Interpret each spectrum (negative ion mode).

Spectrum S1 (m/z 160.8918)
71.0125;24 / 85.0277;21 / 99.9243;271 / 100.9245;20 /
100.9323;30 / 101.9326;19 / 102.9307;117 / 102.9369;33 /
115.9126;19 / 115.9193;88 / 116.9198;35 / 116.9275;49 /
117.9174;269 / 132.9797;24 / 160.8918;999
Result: Reads as inorganic or metal-containing ion. Estimated probability 0.80. The spectrum may be mixed. Retention time: 27.3 min. Collision energy 21.5.

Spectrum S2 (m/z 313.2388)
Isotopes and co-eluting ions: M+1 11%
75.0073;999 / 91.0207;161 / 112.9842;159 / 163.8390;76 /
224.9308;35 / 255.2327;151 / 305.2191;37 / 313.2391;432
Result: C18H33O4-; most likely C18H34O4 as [M-H]-. No structure assigned. Much of the strong signal is not assigned to this ion. Retention time: 27.3 min. Collision energy 21.5.

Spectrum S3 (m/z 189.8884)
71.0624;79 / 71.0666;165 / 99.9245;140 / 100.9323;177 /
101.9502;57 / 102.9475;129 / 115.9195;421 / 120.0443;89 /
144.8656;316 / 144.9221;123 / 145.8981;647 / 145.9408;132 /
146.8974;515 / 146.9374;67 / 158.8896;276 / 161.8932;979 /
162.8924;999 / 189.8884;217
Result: Reads as inorganic or metal-containing ion. Estimated probability 0.80. The spectrum may be mixed. Retention time: 27.3 min. Collision energy 21.5.

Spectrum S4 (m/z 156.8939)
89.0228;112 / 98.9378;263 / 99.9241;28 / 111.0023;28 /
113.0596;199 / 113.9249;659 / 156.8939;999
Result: Reads as inorganic or metal-containing ion. Estimated probability 0.80. The spectrum may be mixed. Retention time: 27.3 min. Collision energy 21.5.

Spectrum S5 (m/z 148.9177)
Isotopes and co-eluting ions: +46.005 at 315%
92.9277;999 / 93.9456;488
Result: Reads as inorganic or metal-containing ion. This scan alone may not settle the call. Estimated probability 0.78. Retention time: 27.3 min. Collision energy 21.5.

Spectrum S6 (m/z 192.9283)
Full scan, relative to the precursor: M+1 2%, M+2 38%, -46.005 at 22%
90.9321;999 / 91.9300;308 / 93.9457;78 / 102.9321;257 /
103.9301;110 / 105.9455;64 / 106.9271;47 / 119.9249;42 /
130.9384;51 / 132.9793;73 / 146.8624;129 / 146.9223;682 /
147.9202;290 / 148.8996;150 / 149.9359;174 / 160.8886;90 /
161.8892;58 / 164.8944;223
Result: Reads as inorganic or metal-containing ion. Estimated probability 0.80. Retention time: 27.3 min. Collision energy 21.5.

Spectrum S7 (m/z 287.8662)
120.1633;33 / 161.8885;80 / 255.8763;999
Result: Reads as inorganic or metal-containing ion. This scan alone may not settle the call. Estimated probability 0.78. Retention time: 27.3 min. Collision energy 21.5.

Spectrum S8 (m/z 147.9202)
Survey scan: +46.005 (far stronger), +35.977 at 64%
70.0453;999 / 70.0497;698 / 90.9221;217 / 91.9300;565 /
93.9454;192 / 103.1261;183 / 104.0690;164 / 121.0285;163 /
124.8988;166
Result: Reads as inorganic or metal-containing ion. This scan alone may not settle the call. Estimated probability 0.78. Retention time: 27.3 min. Collision energy 21.5.

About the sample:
Sample origin: Solanum lycopersicum
MS platform: Thermo Q Exactive Plus Orbitrap
Treatment: hypoxia (48 h waterlogging)
Method: C30 reversed phase, negative mode
Material: roots
Extract: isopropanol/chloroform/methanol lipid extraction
Strain: Moneymaker
Sample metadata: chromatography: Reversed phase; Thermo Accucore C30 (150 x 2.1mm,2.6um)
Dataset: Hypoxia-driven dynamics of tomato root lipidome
